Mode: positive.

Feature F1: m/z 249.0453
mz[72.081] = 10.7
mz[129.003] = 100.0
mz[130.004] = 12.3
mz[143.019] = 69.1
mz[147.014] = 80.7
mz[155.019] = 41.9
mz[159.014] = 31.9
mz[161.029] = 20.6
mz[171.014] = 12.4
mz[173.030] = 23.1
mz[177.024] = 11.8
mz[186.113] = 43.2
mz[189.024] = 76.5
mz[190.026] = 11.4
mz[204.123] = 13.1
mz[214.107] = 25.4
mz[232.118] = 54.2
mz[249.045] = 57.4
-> Losses from the precursor: C2H4O2 to 189.024. No confident formula. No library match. tR 0.3 min.

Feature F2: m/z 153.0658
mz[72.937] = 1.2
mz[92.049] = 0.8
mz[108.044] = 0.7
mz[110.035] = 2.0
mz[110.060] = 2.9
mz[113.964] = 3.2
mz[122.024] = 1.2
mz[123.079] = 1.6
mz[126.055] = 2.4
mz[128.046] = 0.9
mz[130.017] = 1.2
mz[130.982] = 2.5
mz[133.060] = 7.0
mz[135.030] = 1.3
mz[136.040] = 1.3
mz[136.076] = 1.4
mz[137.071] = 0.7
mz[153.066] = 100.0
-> Composition C7H9N2O2+; not identified further. tR 0.4 min.

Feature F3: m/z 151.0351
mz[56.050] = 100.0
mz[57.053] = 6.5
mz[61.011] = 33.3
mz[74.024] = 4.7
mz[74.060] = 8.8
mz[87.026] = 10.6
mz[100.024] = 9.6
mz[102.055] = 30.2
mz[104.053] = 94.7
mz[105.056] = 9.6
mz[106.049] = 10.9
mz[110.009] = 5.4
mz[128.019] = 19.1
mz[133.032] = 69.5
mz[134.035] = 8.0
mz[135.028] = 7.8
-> Probably not a sample metabolite as such: magnesium adduct ion, MgC5H7N2O2+. This scan alone may not settle the call. tR 0.3 min.

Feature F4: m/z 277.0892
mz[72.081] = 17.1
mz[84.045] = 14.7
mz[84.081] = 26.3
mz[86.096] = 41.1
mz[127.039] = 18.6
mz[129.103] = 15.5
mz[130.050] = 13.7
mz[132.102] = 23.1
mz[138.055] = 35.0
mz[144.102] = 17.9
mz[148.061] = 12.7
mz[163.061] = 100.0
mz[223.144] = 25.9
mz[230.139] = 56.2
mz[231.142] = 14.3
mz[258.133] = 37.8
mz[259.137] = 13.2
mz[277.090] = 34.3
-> Low-mass fragments fit 148.061 C5H10NO4+, 138.055 C7H8NO2+, 130.050 C5H8NO3+, 129.103 C6H13N2O+, 127.039 C6H7O3+, 86.096 C5H12N+, 84.081 C5H10N+, 84.045 C4H6NO+, 72.081 C4H10N+. Commonly read as 86.096 (leucine or isoleucine immonium), 84.081 (lysine or pipecolate immonium), though other structures fit. No confident formula. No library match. tR 0.3 min.

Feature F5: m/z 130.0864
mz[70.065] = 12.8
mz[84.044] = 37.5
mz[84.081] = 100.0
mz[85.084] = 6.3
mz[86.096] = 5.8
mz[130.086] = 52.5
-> Tentatively Pipecolic acid, O=C(O)C1CCCCN1 (C6H11NO2, [M+H]+). tR 0.3 min.
Ranked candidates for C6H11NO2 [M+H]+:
- Pipecolic acid, O=C(O)C1CCCCN1 0.69
- not listed 0.31
Peak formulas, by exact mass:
- m/z 70.065 C4H8N+ loss of C2H4O2
- m/z 84.044 C4H6NO+ loss of C2H6O
- m/z 84.081 C5H10N+ loss of CH2O2
- m/z 86.096 C5H12N+ loss of CO2
- m/z 130.086 C6H12NO2+ (precursor)

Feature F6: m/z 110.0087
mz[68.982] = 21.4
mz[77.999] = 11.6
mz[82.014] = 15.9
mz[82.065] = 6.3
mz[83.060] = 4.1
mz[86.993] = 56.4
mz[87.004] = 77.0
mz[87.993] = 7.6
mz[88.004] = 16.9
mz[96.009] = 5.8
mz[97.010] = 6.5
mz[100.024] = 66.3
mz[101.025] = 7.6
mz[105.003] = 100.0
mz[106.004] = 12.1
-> Probably not a sample metabolite as such: magnesium adduct ion, MgC3H4NO2+. tR 0.3 min.

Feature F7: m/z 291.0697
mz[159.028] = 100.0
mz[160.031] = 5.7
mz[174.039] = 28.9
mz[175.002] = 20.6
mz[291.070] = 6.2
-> [M+Na]+ of C10H12N4O5, probably Inosine, O=c1nc[nH]c2c1ncn2C1OC(CO)C(O)C1O. tR 0.4 min.
Ranked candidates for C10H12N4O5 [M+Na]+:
- Inosine, O=c1nc[nH]c2c1ncn2C1OC(CO)C(O)C1O 0.84
- not listed 0.16
Peak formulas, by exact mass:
- m/z 159.028 C5H4N4NaO+
- m/z 174.039 C4H6N4O4+•
- m/z 291.070 C10H12N4NaO5+ (precursor)

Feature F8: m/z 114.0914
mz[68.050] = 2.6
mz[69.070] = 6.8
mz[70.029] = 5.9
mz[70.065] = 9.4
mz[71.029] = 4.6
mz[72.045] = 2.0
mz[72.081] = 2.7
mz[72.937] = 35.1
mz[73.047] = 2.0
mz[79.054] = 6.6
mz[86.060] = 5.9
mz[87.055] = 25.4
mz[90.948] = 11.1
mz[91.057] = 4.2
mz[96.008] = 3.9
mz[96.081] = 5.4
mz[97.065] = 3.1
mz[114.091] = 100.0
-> Composition C6H12NO+; not identified further. tR 0.3 min.
